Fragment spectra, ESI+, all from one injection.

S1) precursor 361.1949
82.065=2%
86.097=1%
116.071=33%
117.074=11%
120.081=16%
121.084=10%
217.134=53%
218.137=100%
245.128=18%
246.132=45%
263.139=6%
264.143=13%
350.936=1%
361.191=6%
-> Ion formula probably C19H26N3O4+. The selected precursor is its M+1 isotope peak. Observed at 2.3 min.

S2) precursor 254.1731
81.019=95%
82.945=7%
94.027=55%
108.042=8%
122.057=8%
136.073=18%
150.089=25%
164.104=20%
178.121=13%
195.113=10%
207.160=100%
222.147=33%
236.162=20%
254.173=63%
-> Ion formula probably C12H25NNaO3+. (p = 0.51). Observed at 3.8 min.
Annotated peaks: m/z 94.027 C3H5NNaO+; m/z 108.042 C4H7NNaO+; m/z 122.057 C5H9NNaO+; m/z 136.073 C6H11NNaO+; m/z 150.089 C7H13NNaO+; m/z 164.104 C8H15NNaO+ (C4H10O2 lost); m/z 178.121 C9H17NNaO+ (C3H8O2 lost); m/z 222.147 C11H21NNaO2+ (CH4O lost); m/z 236.162 C12H23NNaO2+ (H2O lost); m/z 254.173 C12H25NNaO3+ (precursor)

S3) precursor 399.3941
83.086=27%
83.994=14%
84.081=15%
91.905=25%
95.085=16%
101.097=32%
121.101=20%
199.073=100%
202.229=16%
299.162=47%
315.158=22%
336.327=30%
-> Low-mass fragments fit 121.101 C9H13+, 101.097 C6H13O+, 95.085 C7H11+, 84.081 C5H10N+, 83.086 C6H11+. Observed at 5.6 min.

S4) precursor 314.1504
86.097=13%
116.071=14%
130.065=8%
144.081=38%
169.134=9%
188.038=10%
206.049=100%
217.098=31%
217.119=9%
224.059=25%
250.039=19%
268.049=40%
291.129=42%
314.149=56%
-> Ion formula probably C17H20N3O3+. Much of the strong signal is not assigned to this ion. Observed at 2.2 min.

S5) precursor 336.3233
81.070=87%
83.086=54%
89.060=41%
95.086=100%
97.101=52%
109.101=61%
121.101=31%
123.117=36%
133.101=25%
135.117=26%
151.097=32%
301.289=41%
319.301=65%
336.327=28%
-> Low-mass fragments fit 135.117 C10H15+, 133.101 C10H13+, 123.117 C9H15+, 121.101 C9H13+, 109.101 C8H13+, 97.101 C7H13+, 95.086 C7H11+, 89.060 C4H9O2+, 83.086 C6H11+, 81.070 C6H9+. Commonly read as 89.060 (polyethylene glycol unit), though other structures fit. Observed at 5.5 min.

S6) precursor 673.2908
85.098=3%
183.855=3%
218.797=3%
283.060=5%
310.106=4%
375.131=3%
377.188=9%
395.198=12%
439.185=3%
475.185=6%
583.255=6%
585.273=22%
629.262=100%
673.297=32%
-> Ion formula probably C28H49O18+. Another ion of the same compound would help confirm this. Observed at 2.3 min.

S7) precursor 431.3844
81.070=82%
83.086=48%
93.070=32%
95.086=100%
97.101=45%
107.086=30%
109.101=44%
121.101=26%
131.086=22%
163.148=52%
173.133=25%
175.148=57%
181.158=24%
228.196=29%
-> Formula candidates: C24H51N2O4+ 0.67. Under C24H51N2O4+: assigned ions: 228.196 C13H26NO2+, 181.158 C12H21O+, 175.148 C13H19+, 173.133 C13H17+, 163.148 C12H19+, 131.086 C10H11+, 121.101 C9H13+, 109.101 C8H13+, 107.086 C8H11+, 97.101 C7H13+, 95.086 C7H11+, 93.070 C7H9+, 83.086 C6H11+, 81.070 C6H9+. Observed at 5.8 min.

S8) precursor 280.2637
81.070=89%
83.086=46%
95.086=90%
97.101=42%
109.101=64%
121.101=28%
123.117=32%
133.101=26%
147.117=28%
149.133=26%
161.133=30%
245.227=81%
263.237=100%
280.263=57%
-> Probably FA 18:2 amide, C18H33NO, as [M+H]+. (p = 0.79). Observed at 5.5 min.
Annotated peaks: m/z 81.070 C6H9+; m/z 83.086 C6H11+; m/z 95.086 C7H11+; m/z 97.101 C7H13+; m/z 109.101 C8H13+; m/z 121.101 C9H13+; m/z 123.117 C9H15+; m/z 133.101 C10H13+; m/z 147.117 C11H15+; m/z 149.133 C11H17+; m/z 245.227 C18H29+ (H2O + NH3 lost); m/z 263.237 C18H31O+ (NH3 lost); m/z 280.263 C18H34NO+ (precursor)

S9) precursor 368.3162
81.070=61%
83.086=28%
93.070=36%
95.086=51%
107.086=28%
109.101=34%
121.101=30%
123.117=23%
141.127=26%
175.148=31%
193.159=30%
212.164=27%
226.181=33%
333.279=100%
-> Tentatively the lipid FA 20:1 amide of glycine (C22H41NO3, [M+H]+). (p = 0.54). Observed at 5.5 min.
Annotated peaks: m/z 81.070 C6H9+; m/z 83.086 C6H11+; m/z 93.070 C7H9+; m/z 95.086 C7H11+; m/z 107.086 C8H11+; m/z 109.101 C8H13+; m/z 121.101 C9H13+; m/z 123.117 C9H15+; m/z 141.127 C9H17O+; m/z 175.148 C13H19+; m/z 193.159 C13H21O+; m/z 212.164 C12H22NO2+; m/z 226.181 C13H24NO2+; m/z 333.279 C22H37O2+ (H2O + NH3 lost)

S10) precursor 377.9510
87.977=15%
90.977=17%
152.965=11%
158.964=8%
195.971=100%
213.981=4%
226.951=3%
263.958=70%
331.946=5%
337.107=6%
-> Reads as inorganic or metal-containing ion. (p = 0.80). Observed at 7.3 min.

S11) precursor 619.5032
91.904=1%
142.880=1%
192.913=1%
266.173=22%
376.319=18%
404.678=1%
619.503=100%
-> Ion formula probably C35H68N2NaO5+. Another ion of the same compound would help confirm this. (p = 0.85). Observed at 5.7 min.
Annotated peaks: m/z 266.173 C13H25NNaO3+; m/z 376.319 C22H43NNaO2+; m/z 619.503 C35H68N2NaO5+ (precursor)

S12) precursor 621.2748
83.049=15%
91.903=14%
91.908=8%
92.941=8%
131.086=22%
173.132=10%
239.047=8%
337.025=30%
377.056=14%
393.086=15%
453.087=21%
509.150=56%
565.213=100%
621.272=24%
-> Losses from the precursor: C4H8 to 565.213. Low-mass fragments fit 173.132 C13H17+, 131.086 C10H11+, 83.049 C5H7O+. Observed at 5.4 min.

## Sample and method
Organism or sample type: Bacillus subtilis
Mass spectrometer: Q Exactive
Preparation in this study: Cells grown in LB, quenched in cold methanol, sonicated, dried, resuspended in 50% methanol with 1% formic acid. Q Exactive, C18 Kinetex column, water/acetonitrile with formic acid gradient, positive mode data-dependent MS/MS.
Project: Bacillus-Fungus interaction IV
Keywords: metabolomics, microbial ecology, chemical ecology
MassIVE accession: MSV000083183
